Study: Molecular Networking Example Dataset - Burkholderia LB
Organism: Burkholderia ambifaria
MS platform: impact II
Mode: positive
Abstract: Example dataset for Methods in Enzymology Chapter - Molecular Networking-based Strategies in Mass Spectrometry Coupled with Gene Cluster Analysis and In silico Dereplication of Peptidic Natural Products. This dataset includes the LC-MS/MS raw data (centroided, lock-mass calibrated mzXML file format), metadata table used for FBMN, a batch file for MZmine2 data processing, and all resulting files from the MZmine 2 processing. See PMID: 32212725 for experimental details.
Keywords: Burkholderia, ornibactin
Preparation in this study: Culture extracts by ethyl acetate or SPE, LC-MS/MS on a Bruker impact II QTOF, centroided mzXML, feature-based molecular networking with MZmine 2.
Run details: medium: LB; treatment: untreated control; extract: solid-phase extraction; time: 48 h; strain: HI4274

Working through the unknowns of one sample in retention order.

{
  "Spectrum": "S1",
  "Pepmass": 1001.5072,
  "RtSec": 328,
  "ions": [[1001.5078, 100, "C50H69N10O12+ (precursor)"], [365.2174, 39], [594.3237, 34], [337.2224, 30], [230.1129, 20], [261.1230, 7, "C14H17N2O3+"], [772.4011, 7], [233.1281, 6, "C13H17N2O2+"], [744.4069, 5], [252.1338, 5, "C12H18N3O3+"], [512.2853, 4], [408.1913, 4], [505.2443, 4], [577.2974, 4], [528.2816, 4], [183.1487, 4, "C10H19N2O+"], [741.3918, 4], [440.2495, 3], [484.2915, 3], [562.2654, 3], [245.1278, 3, "C14H17N2O2+"], [120.0805, 3, "C8H10N+"], [530.2956, 3], [399.2022, 2], [390.1806, 2], [70.0646, 2, "C4H8N+"], [217.1326, 2, "C13H17N2O+"], [609.3392, 2]]
}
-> Tentatively CCC(C)C(NC(=O)C1CCCN1C(=O)CNC(=O)C1CCCN1C(=O)C(Cc1ccccc1)NC(=O)C1CCCN1C(=O)C(N)Cc1ccc(O)cc1)C(=O)N1CCCC1C(=O)NC(CC(N)=O)C(=O)O or a related isomer (C50H68N10O12, [M+H]+).
Structure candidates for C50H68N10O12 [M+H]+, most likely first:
  38% CCC(C)C(NC(=O)C1CCCN1C(=O)CNC(=O)C1CCCN1C(=O)C(Cc1ccccc1)NC(=O)C1CCCN1C(=O)C(N)Cc1ccc(O)cc1)C(=O)N1CCCC1C(=O)NC(CC(N)=O)C(=O)O
  62% other

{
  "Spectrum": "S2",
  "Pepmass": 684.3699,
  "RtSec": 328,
  "ions": [[229.1540, 100, "C11H21N2O3+"], [530.2964, 68], [155.0809, 25, "C7H11N2O2+"], [337.2231, 19], [365.2178, 17], [594.3232, 10], [183.1486, 8, "C10H19N2O+"], [302.1494, 8, "C16H20N3O3+"], [70.0647, 7, "C4H8N+"], [252.1346, 5, "C12H18N3O3+"], [245.1278, 5, "C14H17N2O2+"], [376.2227, 5], [399.2029, 4]]
}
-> Likely formula C34H49N7O8 ([M+H]+, ion C34H50N7O8+).

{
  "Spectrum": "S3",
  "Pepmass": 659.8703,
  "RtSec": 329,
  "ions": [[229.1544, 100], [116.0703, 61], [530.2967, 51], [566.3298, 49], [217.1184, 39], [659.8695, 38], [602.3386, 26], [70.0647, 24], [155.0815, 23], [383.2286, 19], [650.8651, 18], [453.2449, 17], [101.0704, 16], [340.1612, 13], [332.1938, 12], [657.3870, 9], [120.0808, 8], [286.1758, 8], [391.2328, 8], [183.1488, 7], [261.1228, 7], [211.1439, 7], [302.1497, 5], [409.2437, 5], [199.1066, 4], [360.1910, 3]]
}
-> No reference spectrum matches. No confident formula. Low-mass fragments fit 120.0808 C8H10N+, 116.0703 C5H10NO2+, 101.0704 C4H9N2O+, 70.0647 C4H8N+. Often a marker: 70.0647 (proline immonium); isomers are possible.

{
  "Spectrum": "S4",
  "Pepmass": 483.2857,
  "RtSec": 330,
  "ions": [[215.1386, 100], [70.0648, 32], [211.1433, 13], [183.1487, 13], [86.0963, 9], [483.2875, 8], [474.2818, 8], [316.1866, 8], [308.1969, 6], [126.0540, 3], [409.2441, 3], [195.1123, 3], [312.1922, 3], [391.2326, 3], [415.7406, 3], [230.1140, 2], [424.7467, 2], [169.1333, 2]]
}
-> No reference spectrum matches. No confident formula. Low-mass fragments fit 86.0963 C5H12N+, 70.0648 C4H8N+. Often a marker: 70.0648 (proline immonium); isomers are possible.

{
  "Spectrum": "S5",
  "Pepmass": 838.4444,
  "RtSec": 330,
  "ions": [[838.4440, 100, "C41H60N9O10+ (precursor)"], [337.2228, 62], [365.2174, 51], [230.1129, 35], [594.3232, 17], [252.1344, 16, "C12H18N3O3+"], [183.1486, 14, "C10H19N2O+"], [155.0810, 14, "C7H11N2O2+"], [245.1284, 13, "C14H17N2O2+"], [217.1331, 10, "C13H17N2O+"], [530.2962, 8], [70.0646, 7, "C4H8N+"], [211.1428, 5, "C11H19N2O2+"], [399.2028, 4], [581.3433, 4], [577.2978, 4], [231.1154, 3], [609.3389, 3], [462.2702, 3], [484.2915, 3], [440.2500, 3], [268.1659, 2], [302.1490, 2]]
}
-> Likely formula C41H59N9O10 ([M+H]+, ion C41H60N9O10+).
Structure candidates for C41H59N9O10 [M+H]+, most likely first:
  43% CCC(C)C(NC(=O)C1CCCN1C(=O)CNC(=O)C1CCCN1C(=O)C(Cc1ccccc1)NC(=O)C1CCCN1)C(=O)N1CCCC1C(=O)NC(CC(N)=O)C(=O)O
  3% CC(C)CC(NC(=O)C1CCCN1C(=O)CNC(=O)C1CCCN1C(=O)C(Cc1ccccc1)NC(=O)C1CCCN1)C(=O)N1CCCC1C(=O)NC(CC(N)=O)C(=O)O (in silico)
  54% other

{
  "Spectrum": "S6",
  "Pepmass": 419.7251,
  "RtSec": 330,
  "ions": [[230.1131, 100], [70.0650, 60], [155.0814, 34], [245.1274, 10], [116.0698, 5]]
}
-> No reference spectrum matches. No confident formula. Low-mass fragments fit 116.0698 C5H10NO2+, 70.0650 C4H8N+. Often a marker: 70.0650 (proline immonium); isomers are possible.

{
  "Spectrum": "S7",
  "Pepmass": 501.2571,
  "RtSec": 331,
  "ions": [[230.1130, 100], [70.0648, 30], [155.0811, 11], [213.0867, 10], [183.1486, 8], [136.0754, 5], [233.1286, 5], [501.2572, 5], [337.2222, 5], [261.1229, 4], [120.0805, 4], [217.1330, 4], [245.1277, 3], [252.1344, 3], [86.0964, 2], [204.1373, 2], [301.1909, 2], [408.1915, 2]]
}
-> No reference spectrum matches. Candidate ion formulas, none certain: C27H37N2O7+ 0.11. Low-mass fragments fit 70.0648 C4H8N+. Often a marker: 70.0648 (proline immonium); isomers are possible.

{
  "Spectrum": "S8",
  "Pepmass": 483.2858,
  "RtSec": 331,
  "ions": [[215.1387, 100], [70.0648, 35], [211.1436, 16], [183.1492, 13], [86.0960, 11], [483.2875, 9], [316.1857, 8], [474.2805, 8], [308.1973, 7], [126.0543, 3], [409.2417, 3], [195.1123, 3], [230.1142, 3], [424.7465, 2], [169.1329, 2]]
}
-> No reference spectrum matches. No confident formula. Low-mass fragments fit 86.0960 C5H12N+, 70.0648 C4H8N+. Often a marker: 70.0648 (proline immonium); isomers are possible.
